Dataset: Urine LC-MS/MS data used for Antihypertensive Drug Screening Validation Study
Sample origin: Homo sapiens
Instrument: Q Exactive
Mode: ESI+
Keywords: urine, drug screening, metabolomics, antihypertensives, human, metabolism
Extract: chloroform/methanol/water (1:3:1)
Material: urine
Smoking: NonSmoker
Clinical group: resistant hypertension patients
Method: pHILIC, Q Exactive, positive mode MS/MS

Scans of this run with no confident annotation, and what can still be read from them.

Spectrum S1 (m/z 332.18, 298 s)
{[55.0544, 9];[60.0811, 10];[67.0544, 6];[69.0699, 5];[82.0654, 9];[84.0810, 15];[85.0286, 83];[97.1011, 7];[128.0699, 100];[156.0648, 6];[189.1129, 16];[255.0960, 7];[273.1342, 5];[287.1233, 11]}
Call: Low-mass fragments fit 97.1011 C7H13+, 85.0286 C4H5O2+, 84.0810 C5H10N+, 82.0654 C5H8N+, 69.0699 C5H9+, 67.0544 C5H7+, 60.0811 C3H10N+, 55.0544 C4H7+. No formula scored well. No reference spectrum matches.

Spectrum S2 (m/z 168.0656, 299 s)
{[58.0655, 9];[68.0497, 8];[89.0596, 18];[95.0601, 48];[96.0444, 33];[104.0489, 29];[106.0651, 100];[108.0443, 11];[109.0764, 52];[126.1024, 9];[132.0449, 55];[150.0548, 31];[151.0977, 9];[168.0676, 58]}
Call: Low-mass fragments fit 108.0443 C6H6NO+, 106.0651 C7H8N+, 96.0444 C5H6NO+, 95.0601 C5H7N2+, 89.0596 C4H9O2+, 68.0497 C4H6N+, 58.0655 C3H8N+. No formula scored well. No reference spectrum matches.

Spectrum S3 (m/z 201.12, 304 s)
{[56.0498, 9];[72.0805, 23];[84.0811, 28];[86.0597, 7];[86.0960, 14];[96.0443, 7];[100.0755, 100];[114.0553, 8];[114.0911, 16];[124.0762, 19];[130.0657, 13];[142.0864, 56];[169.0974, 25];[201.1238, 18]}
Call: Low-mass fragments fit 86.0960 C5H12N+, 72.0805 C4H10N+. No formula scored well. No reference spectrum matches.

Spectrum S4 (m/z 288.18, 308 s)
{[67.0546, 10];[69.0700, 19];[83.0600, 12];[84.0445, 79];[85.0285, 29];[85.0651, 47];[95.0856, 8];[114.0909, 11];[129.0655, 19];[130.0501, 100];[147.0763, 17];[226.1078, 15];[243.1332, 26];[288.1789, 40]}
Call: Low-mass fragments fit 130.0501 C5H8NO3+, 114.0909 C6H12NO+, 95.0856 C7H11+, 85.0651 C5H9O+, 85.0285 C4H5O2+, 84.0445 C4H6NO+, 83.0600 C4H7N2+, 69.0700 C5H9+, 67.0546 C5H7+. No formula scored well. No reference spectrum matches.

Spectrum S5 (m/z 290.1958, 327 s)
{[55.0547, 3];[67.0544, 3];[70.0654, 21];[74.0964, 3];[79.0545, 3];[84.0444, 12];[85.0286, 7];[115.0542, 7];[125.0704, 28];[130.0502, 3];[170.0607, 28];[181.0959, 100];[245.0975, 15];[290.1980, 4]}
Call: Low-mass fragments fit 85.0286 C4H5O2+, 84.0444 C4H6NO+, 70.0654 C4H8N+. No formula scored well. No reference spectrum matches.

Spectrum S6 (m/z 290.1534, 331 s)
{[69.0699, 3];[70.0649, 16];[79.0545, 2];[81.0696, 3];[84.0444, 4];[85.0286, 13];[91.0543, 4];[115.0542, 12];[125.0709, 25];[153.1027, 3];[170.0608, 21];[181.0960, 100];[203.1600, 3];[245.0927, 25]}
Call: Low-mass fragments fit 125.0709 C6H9N2O+, 115.0542 C9H7+, 85.0286 C4H5O2+, 70.0649 C4H8N+. No formula scored well. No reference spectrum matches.

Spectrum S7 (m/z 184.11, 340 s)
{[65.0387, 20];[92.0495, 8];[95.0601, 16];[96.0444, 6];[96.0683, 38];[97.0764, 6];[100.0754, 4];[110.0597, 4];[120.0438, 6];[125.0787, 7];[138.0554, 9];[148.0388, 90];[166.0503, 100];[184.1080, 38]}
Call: Low-mass fragments fit 138.0554 C7H8NO2+, 97.0764 C5H9N2+, 96.0444 C5H6NO+, 92.0495 C6H6N+, 65.0387 C5H5+. No formula scored well. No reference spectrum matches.

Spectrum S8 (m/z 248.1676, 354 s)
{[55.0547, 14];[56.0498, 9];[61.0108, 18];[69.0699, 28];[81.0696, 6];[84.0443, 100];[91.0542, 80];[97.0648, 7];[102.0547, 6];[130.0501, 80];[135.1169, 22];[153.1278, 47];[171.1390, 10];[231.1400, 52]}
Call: Low-mass fragments fit 102.0547 C4H8NO2+, 69.0699 C5H9+, 56.0498 C3H6N+, 55.0547 C4H7+. No formula scored well. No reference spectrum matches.

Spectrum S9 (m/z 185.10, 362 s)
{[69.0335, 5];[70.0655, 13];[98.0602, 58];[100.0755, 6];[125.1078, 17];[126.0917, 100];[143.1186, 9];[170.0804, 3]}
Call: Tentative composition C9H14NO3+. The selected precursor is its M+1 isotope peak. (p = 0.52)

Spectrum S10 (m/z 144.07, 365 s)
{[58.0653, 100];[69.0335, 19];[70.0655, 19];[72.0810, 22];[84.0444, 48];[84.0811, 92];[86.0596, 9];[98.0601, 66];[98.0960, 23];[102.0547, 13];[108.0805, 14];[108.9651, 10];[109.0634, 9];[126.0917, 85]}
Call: Low-mass fragments fit 98.0960 C6H12N+, 84.0811 C5H10N+, 72.0810 C4H10N+, 70.0655 C4H8N+. No formula scored well. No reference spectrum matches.

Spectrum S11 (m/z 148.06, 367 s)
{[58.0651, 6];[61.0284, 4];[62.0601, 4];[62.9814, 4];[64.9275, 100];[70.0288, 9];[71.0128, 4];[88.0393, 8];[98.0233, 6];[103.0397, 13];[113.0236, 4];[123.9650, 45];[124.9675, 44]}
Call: Low-mass fragments fit 88.0393 C3H6NO2+, 70.0288 C3H4NO+, 58.0651 C3H8N+. No formula scored well. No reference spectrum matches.

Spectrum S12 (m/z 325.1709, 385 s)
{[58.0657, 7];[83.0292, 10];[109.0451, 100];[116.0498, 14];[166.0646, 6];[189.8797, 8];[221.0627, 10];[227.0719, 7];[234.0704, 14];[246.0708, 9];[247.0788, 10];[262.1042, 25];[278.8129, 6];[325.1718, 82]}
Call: Low-mass fragments fit 116.0498 C8H6N+. No formula scored well. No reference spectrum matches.

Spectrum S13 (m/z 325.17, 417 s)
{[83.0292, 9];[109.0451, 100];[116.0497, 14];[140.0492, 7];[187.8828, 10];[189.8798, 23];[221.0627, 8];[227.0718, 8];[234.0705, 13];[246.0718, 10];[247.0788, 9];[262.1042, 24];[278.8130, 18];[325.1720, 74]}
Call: Low-mass fragments fit 116.0497 C8H6N+. No formula scored well. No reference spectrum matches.

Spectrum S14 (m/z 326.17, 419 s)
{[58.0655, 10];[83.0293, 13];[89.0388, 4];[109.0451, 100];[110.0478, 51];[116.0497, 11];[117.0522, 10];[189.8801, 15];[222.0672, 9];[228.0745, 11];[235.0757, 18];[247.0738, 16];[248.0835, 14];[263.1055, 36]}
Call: Low-mass fragments fit 116.0497 C8H6N+, 58.0655 C3H8N+. No formula scored well. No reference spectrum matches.

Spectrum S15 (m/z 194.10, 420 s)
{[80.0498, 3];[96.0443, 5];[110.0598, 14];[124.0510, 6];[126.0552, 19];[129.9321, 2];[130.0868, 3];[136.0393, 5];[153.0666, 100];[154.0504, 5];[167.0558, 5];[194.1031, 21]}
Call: No formula scored well. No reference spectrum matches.

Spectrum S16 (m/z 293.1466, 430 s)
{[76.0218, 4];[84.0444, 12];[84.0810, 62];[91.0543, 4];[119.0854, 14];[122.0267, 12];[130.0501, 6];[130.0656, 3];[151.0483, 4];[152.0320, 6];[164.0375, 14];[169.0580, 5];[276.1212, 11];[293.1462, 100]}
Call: Low-mass fragments fit 130.0501 C5H8NO3+, 119.0854 C9H11+, 91.0543 C7H7+, 84.0810 C5H10N+, 84.0444 C4H6NO+. No formula scored well. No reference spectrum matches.

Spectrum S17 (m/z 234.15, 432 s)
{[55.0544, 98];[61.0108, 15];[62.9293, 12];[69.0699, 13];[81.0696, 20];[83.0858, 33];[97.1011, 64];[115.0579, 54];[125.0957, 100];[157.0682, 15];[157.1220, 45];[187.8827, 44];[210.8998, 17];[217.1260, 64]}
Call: Low-mass fragments fit 157.1220 C9H17O2+, 125.0957 C8H13O+, 97.1011 C7H13+, 83.0858 C6H11+, 81.0696 C6H9+, 69.0699 C5H9+, 55.0544 C4H7+. No formula scored well. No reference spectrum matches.

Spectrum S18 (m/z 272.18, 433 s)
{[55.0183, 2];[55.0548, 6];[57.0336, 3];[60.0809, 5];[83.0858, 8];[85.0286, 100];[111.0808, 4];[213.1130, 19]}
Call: Low-mass fragments fit 83.0858 C6H11+. No formula scored well. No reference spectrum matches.

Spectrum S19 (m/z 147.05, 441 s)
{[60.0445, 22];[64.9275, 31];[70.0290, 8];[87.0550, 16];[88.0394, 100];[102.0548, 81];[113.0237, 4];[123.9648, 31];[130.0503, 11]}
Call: No formula scored well. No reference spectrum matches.

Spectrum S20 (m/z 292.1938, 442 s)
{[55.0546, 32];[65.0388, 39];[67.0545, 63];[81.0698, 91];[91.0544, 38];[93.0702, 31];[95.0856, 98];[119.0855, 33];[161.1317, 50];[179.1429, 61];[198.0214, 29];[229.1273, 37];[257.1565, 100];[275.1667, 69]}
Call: Low-mass fragments fit 91.0544 C7H7+, 81.0698 C6H9+, 67.0545 C5H7+, 65.0388 C5H5+, 55.0546 C4H7+. No formula scored well. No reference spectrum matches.

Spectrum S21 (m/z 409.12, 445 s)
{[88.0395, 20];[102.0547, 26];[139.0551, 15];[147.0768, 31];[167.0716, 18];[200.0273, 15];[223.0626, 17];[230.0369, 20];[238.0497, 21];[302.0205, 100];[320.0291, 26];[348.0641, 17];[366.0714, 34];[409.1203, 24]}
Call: Low-mass fragments fit 147.0768 C5H11N2O3+, 102.0547 C4H8NO2+, 88.0395 C3H6NO2+. No formula scored well. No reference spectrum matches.

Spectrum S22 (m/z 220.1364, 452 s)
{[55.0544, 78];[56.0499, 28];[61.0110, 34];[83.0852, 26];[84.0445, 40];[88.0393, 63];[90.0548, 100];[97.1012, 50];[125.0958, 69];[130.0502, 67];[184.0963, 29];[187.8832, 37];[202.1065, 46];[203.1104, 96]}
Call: Low-mass fragments fit 97.1012 C7H13+, 90.0548 C3H8NO2+, 88.0393 C3H6NO2+, 83.0852 C6H11+, 56.0499 C3H6N+, 55.0544 C4H7+. No formula scored well. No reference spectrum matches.

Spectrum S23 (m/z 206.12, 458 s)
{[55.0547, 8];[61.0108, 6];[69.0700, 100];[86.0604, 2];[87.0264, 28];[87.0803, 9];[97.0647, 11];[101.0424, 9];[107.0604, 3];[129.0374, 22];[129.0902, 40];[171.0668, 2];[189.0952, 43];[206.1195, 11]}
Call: Low-mass fragments fit 87.0803 C5H11O+, 69.0700 C5H9+, 55.0547 C4H7+. No formula scored well. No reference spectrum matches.

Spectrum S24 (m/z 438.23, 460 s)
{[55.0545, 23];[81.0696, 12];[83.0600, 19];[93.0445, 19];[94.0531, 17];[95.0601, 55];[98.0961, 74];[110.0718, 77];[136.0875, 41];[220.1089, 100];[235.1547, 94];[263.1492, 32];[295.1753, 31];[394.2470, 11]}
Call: Low-mass fragments fit 98.0961 C6H12N+, 95.0601 C5H7N2+, 93.0445 C5H5N2+, 83.0600 C4H7N2+, 81.0696 C6H9+, 55.0545 C4H7+. No formula scored well. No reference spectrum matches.

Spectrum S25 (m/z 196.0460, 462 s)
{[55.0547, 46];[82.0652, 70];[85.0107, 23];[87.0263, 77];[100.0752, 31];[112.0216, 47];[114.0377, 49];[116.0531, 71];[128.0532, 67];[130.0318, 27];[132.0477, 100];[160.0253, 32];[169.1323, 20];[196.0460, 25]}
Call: No formula scored well. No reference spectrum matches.

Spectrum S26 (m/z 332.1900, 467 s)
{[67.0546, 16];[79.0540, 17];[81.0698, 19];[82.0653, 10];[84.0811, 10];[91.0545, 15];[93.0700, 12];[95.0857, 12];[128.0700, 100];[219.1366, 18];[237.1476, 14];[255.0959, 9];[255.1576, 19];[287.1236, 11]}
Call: Low-mass fragments fit 95.0857 C7H11+, 93.0700 C7H9+, 91.0545 C7H7+, 84.0811 C5H10N+, 82.0653 C5H8N+, 81.0698 C6H9+, 79.0540 C6H7+, 67.0546 C5H7+. No formula scored well. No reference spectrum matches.

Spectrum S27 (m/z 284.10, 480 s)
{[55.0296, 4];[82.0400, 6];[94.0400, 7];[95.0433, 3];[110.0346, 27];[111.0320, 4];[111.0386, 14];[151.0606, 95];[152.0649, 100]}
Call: Low-mass fragments fit 110.0346 C4H4N3O+, 94.0400 C4H4N3+, 82.0400 C3H4N3+. No formula scored well. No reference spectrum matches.

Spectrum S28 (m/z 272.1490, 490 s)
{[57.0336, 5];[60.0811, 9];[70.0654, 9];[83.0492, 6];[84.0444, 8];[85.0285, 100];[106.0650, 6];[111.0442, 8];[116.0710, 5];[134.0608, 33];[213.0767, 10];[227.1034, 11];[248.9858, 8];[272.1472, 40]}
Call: Low-mass fragments fit 111.0442 C6H7O2+, 106.0650 C7H8N+, 85.0285 C4H5O2+, 84.0444 C4H6NO+, 83.0492 C5H7O+, 70.0654 C4H8N+, 60.0811 C3H10N+. No formula scored well. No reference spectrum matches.

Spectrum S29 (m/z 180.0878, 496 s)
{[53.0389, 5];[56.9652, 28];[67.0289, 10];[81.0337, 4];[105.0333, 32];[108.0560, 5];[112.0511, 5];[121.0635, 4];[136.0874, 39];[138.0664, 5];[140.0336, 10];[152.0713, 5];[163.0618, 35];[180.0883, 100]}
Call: Low-mass fragments fit 138.0664 C6H8N3O+, 136.0874 C7H10N3+, 108.0560 C5H6N3+, 67.0289 C3H3N2+. No formula scored well. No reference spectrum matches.
